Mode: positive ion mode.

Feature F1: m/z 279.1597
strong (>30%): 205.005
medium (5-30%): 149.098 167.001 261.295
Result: Ion formula C16H23O4+; adduct and structure open. A better scan would help confirm this. Much of the strong signal is not assigned to this ion. Observed at 11.9 min.

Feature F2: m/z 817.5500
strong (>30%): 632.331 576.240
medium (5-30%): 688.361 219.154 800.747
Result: Tentative composition C48H73N4O7+. A better scan would help confirm this. Observed at 12.1 min.

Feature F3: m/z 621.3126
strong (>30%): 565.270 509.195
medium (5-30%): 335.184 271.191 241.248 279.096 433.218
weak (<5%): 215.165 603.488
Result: Ion formula C33H51O7P2+; adduct and structure open. A better scan would help confirm this. Much of the strong signal is not assigned to this ion. Observed at 12.2 min.

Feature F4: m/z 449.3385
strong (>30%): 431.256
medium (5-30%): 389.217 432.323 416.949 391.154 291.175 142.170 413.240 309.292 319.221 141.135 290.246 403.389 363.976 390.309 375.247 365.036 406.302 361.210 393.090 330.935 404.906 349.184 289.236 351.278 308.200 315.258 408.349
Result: Tentative composition C26H45N2O4+. A better scan would help confirm this. Much of the strong signal is not assigned to this ion. Observed at 12.3 min.

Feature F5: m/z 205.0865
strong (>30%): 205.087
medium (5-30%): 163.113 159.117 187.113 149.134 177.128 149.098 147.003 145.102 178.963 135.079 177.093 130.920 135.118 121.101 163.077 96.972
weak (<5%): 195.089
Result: Tentative composition C12H13O3+. A better scan would help confirm this. Observed at 12.4 min.

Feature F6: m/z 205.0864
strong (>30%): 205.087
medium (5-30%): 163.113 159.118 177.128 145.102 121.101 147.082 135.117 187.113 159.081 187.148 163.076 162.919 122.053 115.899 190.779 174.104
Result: Tentative composition C12H13O3+. A better scan would help confirm this. Observed at 12.7 min.

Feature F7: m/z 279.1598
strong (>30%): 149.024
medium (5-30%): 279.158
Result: [M+H]+ of C16H22O4; a weak lead is Dibutyl phthalate, CCCCOC(=O)c1ccccc1C(=O)OCCCC or something close to it. Likely class: Benzene and substituted derivatives. Observed at 12.8 min.
Candidates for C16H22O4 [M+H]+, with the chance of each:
  0.52 Dibutyl phthalate, CCCCOC(=O)c1ccccc1C(=O)OCCCC
  0.06 Diisobutyl phthalate, CC(C)COC(=O)c1ccccc1C(=O)OCC(C)C
  0.06 Octyl hydrogen phthalate, CCCCCCCCOC(=O)c1ccccc1C(=O)O
  0.36 something else
Peaks:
  149.024 C8H5O3+
  279.158 C16H23O4+ precursor

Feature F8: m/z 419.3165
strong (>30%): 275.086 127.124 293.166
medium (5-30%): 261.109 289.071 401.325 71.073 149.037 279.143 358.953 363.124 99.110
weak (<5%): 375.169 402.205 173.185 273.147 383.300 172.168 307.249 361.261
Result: Tentative composition C26H43O4+. A better scan would help confirm this. Much of the strong signal is not assigned to this ion. Observed at 13.0 min.

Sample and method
Organism: Homo sapiens
MS platform: LTQ Velos ETD
Method: LC-MS/MS lipidomics, positive mode
Clinical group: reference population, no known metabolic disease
Material: cerebrospinal fluid
Project: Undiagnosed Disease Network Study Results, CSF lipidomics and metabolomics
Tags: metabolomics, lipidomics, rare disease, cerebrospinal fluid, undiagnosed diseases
